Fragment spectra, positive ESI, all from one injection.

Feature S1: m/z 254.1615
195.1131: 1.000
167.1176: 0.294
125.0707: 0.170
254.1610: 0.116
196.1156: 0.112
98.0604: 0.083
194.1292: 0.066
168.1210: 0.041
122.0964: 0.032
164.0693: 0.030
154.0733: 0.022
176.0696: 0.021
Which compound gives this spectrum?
[M+H]+ of C11H19N5O2; a weak lead is Verpacamide A, NC(N)=NCCCC1NC(=O)C2CCCN2C1=O or something close to it. Likely class: Carboxylic acids and derivatives. Eluted at 36 s.
Ranked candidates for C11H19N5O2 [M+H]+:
68% Verpacamide A, NC(N)=NCCCC1NC(=O)C2CCCN2C1=O
32% not listed
Assigned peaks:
98.0604 C5H8NO+
125.0707 C6H9N2O+
167.1176 C9H15N2O+ (loss of C2H5N3O)
194.1292 C10H16N3O+ (loss of CH4N2O)
195.1131 C10H15N2O2+ (loss of CH5N3)
254.1610 C11H20N5O2+ precursor

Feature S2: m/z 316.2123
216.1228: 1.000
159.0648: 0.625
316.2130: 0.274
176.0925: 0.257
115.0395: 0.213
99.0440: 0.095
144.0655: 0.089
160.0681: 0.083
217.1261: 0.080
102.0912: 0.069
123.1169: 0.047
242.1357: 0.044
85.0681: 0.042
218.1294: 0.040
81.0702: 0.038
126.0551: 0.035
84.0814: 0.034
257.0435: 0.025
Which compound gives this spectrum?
[M+H]+ of C16H29NO5; best candidate, uncertain: COC(=O)CCC(=O)OCCN1C(C)(C)CC(O)CC1(C)C. Eluted at 180 s.
Ranked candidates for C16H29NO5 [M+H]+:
64% COC(=O)CCC(=O)OCCN1C(C)(C)CC(O)CC1(C)C
6% C=C(CC(=O)OC)OOCCN1C(C)(C)CC(O)CC1(C)C
3% COC(=O)CCC(=O)OCCN1C(C)(C)CCC(O)C1(C)C
27% not listed
Assigned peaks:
99.0440 C5H7O2+
102.0912 C5H12NO+
115.0395 C5H7O3+
123.1169 C9H15+
144.0655 C6H10NO3+
159.0648 C7H11O4+
176.0925 C7H14NO4+
216.1228 C10H18NO4+
316.2130 C16H30NO5+ precursor

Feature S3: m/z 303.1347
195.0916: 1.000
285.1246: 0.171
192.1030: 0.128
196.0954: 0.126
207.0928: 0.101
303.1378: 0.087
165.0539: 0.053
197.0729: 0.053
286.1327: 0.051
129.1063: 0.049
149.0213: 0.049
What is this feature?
Ion formula probably C16H19N2O4+. A better scan would help confirm this. Eluted at 195 s.
Assigned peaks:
165.0539 C9H9O3+
195.0916 C13H11N2+

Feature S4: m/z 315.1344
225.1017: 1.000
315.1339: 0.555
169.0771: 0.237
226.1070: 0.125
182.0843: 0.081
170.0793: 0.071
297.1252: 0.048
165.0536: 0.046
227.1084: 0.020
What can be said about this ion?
Neutral losses: C6H10O4 to 169.0771. Tentative formulas, best first: C17H19N2O4+, score 0.92. Top candidate: [M+H]+ of C17H18N2O4. Eluted at 195 s.

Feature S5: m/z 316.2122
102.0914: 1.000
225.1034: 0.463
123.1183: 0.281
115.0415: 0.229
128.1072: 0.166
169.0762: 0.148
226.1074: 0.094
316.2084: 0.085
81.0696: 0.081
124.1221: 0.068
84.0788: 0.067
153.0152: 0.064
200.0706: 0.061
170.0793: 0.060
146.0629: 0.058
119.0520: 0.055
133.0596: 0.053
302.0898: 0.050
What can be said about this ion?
Likely formula C16H29NO5 ([M+H]+, ion C16H30NO5+). A better scan would help confirm this. Eluted at 199 s.
Ranked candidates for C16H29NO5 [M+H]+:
9% COC(=O)CCC(=O)OCCN1C(C)(C)CC(O)CC1(C)C
3% CC1(C)CC(OC(=O)CCCC(=O)O)CC(C)(C)N1CCO (in silico)
88% not listed
Assigned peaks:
81.0696 C6H9+
102.0914 C5H12NO+
115.0415 C8H5N+•
128.1072 C7H14NO+
316.2084 C16H30NO5+ precursor

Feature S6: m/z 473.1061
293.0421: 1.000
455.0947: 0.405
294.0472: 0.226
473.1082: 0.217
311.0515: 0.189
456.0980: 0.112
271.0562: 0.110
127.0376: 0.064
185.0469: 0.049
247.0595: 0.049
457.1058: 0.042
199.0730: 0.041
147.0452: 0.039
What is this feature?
Likely formula C21H22O11 ([M+Na]+, ion C21H22NaO11+). Eluted at 206 s.
Assigned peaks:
199.0730 C11H12NaO2+
247.0595 C13H11O5+
293.0421 C15H10NaO5+
311.0515 C15H12NaO6+
455.0947 C21H20NaO10+ (loss of H2O)
473.1082 C21H22NaO11+ precursor

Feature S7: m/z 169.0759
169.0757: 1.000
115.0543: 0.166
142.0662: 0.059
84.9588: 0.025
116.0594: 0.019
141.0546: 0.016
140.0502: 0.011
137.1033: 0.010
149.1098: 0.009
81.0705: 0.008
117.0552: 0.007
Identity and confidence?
Likely formula C11H8N2 ([M+H]+, ion C11H9N2+). A better scan would help confirm this. Eluted at 208 s.
Ranked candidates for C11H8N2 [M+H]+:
30% Carboline, c1ccc2c(c1)[nH]c1ncccc12
4% Norharman, c1ccc2c(c1)[nH]c1cnccc12
3% 3-methyl-4-isoquinolinecarbonitrile, Cc1ncc2ccccc2c1C#N
63% not listed
Assigned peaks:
115.0543 C9H7+ (loss of C2H2N2)
140.0502 C10H6N+ (loss of CH3N)
169.0757 C11H9N2+ precursor

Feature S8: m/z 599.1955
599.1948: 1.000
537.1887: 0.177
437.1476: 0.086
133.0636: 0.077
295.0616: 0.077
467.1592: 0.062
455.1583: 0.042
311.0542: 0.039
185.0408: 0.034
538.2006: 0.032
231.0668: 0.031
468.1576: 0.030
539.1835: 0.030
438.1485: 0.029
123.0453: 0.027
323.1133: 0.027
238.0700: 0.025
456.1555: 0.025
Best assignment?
Composition C25H36NaO15+; not identified further. A better scan would help confirm this. Eluted at 219 s.

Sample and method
Source given for the study: food metagenome
Acquired on: maXis
Preparation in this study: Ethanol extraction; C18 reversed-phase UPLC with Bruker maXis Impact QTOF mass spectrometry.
Sample: extract: ethanol; method: C18 RP-UPLC, Bruker maXis Impact QTOF; material: food
Dataset: ONR - Human Diet - QTOF
